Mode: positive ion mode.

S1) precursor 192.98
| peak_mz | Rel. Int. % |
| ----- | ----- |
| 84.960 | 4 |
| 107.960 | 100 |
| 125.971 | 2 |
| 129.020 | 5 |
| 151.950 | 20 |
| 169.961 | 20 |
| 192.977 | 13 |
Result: Reads as inorganic or metal-containing ion. It comes off at 0.6 min.

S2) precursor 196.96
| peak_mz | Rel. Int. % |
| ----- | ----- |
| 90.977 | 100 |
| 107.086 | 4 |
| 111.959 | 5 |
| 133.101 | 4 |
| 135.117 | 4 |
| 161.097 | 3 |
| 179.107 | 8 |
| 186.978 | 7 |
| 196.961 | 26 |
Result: Reads as inorganic or metal-containing ion. A better scan would help confirm this. It comes off at 0.6 min.

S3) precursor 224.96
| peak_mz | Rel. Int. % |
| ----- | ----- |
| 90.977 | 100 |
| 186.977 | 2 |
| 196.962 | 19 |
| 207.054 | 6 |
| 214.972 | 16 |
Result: Reads as inorganic or metal-containing ion. It comes off at 0.6 min.

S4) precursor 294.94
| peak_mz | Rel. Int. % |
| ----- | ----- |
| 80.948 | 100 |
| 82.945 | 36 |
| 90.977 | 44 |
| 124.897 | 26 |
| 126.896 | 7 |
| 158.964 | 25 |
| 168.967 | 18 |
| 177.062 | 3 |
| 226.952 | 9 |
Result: Reads as inorganic or metal-containing ion. It comes off at 0.6 min.

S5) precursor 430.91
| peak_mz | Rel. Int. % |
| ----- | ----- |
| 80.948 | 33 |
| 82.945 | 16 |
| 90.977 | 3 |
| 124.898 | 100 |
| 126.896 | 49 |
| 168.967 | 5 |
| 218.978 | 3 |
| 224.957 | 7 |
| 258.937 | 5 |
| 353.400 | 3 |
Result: Reads as inorganic or metal-containing ion. It comes off at 0.6 min.

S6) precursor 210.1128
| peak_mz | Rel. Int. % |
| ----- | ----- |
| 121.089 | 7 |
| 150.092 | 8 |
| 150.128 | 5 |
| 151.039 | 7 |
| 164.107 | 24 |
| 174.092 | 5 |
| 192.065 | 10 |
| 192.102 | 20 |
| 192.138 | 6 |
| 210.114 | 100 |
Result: Fragments with one fitting formula: 164.107 C10H14NO+, 150.128 C10H16N+, 150.092 C9H12NO+. It comes off at 0.7 min.

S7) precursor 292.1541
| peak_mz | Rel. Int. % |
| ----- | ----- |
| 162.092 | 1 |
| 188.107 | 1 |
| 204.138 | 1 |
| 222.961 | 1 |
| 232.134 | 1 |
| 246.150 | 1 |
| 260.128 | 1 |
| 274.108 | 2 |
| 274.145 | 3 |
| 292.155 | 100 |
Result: Unassigned. It comes off at 0.7 min.

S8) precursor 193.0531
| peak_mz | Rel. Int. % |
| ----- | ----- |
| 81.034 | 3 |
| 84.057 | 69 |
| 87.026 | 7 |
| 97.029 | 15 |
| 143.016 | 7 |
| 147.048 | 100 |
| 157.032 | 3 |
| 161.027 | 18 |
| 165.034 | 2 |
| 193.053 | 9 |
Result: Unassigned. It comes off at 0.7 min.

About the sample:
MS platform: Q-Exactive
Sample metadata: extract: unfiltered; material: culture dissolved organic matter; run type: medium control
Dataset: Pseudonitzschia Metabolomes
Accession: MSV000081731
